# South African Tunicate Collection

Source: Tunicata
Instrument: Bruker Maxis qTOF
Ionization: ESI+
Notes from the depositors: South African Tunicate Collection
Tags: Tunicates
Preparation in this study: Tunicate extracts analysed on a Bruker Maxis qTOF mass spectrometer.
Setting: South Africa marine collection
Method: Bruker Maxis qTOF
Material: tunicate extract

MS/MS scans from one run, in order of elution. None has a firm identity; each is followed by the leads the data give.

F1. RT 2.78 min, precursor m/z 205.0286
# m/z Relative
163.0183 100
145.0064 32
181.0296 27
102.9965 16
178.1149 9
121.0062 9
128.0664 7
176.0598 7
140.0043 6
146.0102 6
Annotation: Mass differences fit C2H2O to 163.0183. Tentative formulas, best first: C6H9N2O4S+ 0.30.

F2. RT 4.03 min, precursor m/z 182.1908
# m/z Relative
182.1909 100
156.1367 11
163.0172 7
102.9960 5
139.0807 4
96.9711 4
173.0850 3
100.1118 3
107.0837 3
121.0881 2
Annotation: Tentative composition C12H24N+.

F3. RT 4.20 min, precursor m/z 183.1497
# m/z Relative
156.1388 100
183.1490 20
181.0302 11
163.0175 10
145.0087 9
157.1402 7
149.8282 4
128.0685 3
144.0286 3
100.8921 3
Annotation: Mass differences fit HCN to 156.1388. Tentative formulas, best first: C10H19N2O+ 0.09.

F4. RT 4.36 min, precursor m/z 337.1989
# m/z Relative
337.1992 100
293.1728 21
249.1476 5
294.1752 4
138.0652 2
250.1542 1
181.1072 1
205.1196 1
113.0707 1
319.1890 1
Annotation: Main product ions: 293.1728 C13H21N6O2+, 205.1196 C9H13N6+. Likely C1CN(c2nc(N3CCOCC3)nc(N3CCOCC3)n2)CCO1 (C15H24N6O3, [M+H]+). Class: Triazines.
Ranked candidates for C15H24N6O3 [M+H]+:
C1CN(c2nc(N3CCOCC3)nc(N3CCOCC3)n2)CCO1 0.74
4-(3,5-dimorpholin-4-yl-1,2,4-triazin-6-yl)morpholine, C1CN(c2nnc(N3CCOCC3)c(N3CCOCC3)n2)CCO1 0.04
none of these 0.22

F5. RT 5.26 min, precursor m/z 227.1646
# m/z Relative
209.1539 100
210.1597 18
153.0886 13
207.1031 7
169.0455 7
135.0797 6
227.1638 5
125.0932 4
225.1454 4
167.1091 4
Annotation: Mass differences fit H2O to 209.1539. Ion C13H23O3+, likely [M+H]+ of C13H22O3; structure open. A better scan would help confirm this.

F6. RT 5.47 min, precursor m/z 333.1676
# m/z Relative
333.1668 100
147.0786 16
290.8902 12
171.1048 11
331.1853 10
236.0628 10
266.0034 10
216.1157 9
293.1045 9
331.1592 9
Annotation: Tentative composition C17H26NaO5+. This ion alone may not settle the call.

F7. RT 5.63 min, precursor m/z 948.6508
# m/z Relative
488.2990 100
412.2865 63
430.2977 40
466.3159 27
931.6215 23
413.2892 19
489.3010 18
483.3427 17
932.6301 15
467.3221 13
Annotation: Mass differences fit NH3 to 931.6215. [2M+NH4]+ of C26H43NO6; probably glycocholic acid, CC(CCC(=O)NCC(=O)O)C1CCC2C3C(O)CC4CC(O)CCC4(C)C3CC(O)C12C or a near isomer. This ion alone may not settle the call.

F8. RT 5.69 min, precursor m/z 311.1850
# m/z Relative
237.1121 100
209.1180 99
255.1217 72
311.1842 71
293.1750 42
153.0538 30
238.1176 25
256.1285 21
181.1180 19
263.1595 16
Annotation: Mass differences fit H2O to 293.1750, C4H8 to 255.1217. Ion C17H27O5+, likely [M+H]+ of C17H26O5; structure open.

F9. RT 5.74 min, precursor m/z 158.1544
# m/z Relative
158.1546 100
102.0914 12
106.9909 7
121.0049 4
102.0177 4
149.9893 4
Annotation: Mass differences fit C4H8 to 102.0914. Ion C9H20NO+, likely [M+H]+ of C9H19NO; structure open.

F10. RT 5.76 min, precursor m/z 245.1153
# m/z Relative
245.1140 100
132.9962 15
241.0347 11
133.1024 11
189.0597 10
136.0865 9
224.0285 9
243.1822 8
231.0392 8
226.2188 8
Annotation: Tentative composition C13H18NaO3+. A better scan would help confirm this.

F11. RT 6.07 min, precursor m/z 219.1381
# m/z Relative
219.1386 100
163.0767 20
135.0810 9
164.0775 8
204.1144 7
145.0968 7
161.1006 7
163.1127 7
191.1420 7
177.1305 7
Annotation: Mass differences fit C4H8 to 163.0767. Composition C14H19O2+; not identified further.

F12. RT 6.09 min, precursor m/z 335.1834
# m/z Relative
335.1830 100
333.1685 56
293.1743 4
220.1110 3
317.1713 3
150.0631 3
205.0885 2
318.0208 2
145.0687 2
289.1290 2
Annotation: Tentative composition C17H28NaO5+. This ion alone may not settle the call.

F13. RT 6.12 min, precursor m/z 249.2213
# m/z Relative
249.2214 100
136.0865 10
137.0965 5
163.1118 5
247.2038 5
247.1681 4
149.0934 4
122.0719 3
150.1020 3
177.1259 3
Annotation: No confident match or formula.

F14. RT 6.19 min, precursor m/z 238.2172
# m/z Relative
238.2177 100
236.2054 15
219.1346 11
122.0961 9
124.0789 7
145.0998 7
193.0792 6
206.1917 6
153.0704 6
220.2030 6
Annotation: Mass differences fit CH4O to 206.1917. Tentative composition C15H28NO+. A better scan would help confirm this.

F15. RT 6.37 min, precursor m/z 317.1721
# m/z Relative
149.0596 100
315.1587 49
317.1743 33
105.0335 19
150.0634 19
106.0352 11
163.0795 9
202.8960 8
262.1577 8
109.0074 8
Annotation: Tentative composition C17H26NaO4+.

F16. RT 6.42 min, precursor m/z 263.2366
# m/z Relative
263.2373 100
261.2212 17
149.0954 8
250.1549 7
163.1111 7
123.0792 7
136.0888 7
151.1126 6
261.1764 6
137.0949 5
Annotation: Main product ions: 163.1111 C11H15O+, 151.1126 C10H15O+, 149.0954 C10H13O+. Tentative composition C18H31O+.

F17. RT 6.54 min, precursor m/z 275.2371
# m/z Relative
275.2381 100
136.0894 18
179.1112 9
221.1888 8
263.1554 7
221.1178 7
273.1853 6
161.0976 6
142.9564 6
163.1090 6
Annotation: Tentative composition C19H31O+.

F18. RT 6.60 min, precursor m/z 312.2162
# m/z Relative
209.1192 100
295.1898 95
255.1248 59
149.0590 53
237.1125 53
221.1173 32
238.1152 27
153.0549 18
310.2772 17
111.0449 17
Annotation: Mass differences fit NH3 to 295.1898. Fragments: 295.1898 C17H27O4+, 209.1192 C12H17O3+, 153.0549 C8H9O3+, 149.0590 C9H9O2+. Ion C17H30NO4+, likely [M+NH4]+ of C17H26O4; structure open.

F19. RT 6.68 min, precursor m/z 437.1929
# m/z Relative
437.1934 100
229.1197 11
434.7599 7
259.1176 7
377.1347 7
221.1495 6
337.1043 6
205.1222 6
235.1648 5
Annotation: Assigned ions: 377.1347 C21H22NaO5+, 337.1043 C18H18NaO5+, 229.1197 C13H18NaO2+, 205.1222 C13H17O2+. Tentative composition C24H30NaO6+.
Ranked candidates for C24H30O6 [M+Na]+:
C=C(C)C(=O)OC1c2c(C)coc2C(=O)C2CCC(OC(=O)C(C)=CC)C(C)C21C 0.26
C=C(C)C(=O)OC1c2c(C)coc2C(=O)C2CCC(OC(=O)C=C(C)C)C(C)C21C 0.04
C=C(C)C(=O)OC1CCC2C(=O)c3occ(C)c3C(OC(=O)C(C)=CC)C2(C)C1C 0.03
none of these 0.67

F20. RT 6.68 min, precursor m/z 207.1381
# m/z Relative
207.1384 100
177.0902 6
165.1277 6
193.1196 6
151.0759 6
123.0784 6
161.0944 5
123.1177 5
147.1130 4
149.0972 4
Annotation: Mass differences fit C2H2O to 165.1277, C4H8 to 151.0759. Fragment formulas: 177.0902 C11H13O2+, 165.1277 C11H17O+, 151.0759 C9H11O2+. Composition C13H19O2+; not identified further.

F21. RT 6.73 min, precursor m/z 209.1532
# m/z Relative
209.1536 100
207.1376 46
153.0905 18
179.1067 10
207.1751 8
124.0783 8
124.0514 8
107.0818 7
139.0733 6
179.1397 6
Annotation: Mass differences fit C4H8 to 153.0905. Ion C13H21O2+, likely [M+H]+ of C13H20O2; structure open.

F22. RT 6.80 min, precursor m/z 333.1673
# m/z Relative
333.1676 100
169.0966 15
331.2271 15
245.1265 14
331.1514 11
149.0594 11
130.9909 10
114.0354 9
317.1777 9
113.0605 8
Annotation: Tentative composition C17H26NaO5+. A better scan would help confirm this.

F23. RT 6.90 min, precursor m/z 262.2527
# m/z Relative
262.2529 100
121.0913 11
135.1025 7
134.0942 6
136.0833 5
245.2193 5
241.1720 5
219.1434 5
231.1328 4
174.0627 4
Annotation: Tentative composition C18H32N+. A better scan would help confirm this.

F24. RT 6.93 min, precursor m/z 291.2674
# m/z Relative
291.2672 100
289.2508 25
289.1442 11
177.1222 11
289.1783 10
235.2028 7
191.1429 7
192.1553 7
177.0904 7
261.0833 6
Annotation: Tentative composition C20H35O+.

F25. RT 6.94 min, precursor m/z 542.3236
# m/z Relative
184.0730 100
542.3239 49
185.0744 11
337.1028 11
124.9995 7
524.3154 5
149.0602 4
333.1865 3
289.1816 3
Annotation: Likely the lipid LPC 20:5 (C28H48NO7P, [M+H]+).

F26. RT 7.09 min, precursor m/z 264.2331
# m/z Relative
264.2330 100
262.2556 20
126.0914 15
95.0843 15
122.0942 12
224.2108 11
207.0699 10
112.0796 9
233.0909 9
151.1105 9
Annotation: Tentative composition C17H30NO+. A better scan would help confirm this.

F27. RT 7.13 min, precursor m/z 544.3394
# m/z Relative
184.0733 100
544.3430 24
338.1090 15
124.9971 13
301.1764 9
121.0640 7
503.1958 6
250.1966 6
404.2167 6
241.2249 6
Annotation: Ion C28H51NO7P+, likely [M+H]+ of C28H50NO7P; structure open. Class: Glycerophospholipids.

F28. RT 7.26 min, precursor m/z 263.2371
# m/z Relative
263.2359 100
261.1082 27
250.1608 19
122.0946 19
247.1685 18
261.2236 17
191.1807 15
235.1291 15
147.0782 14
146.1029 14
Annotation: Tentative composition C18H31O+. Much of the strong signal is not assigned to this ion.

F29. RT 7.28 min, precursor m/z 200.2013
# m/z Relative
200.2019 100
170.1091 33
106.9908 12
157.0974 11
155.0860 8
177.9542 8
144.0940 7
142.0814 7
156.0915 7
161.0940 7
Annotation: Tentative composition C12H26NO+. A better scan would help confirm this.

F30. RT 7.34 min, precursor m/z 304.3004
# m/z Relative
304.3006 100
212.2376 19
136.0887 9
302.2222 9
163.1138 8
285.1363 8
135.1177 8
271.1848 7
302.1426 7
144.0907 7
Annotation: Fragments: 212.2376 C14H30N+, 135.1177 C10H15+. Tentative composition C21H38N+.
